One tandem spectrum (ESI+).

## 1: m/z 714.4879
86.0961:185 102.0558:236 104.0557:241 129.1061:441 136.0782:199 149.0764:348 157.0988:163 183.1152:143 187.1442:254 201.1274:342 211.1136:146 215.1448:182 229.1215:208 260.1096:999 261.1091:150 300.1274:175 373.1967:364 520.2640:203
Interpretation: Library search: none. No formula scored well. Small ions: 102.0558 C4H8NO2+, 86.0961 C5H12N+. It comes off at 4.4 min.

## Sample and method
Organism: Mus musculus
Acquired on: maXis
Study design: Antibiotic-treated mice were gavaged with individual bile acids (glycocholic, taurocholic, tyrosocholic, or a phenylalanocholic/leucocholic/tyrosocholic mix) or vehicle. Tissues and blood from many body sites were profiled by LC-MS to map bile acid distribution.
Treatment: gavage of Tyrosocholic acid
Method: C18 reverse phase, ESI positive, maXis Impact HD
Extract: methanol-water (7:3)
Material: blood
Health: healthy
Background: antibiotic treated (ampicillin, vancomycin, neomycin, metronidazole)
Data set: Antibiotic Mice All Tissue
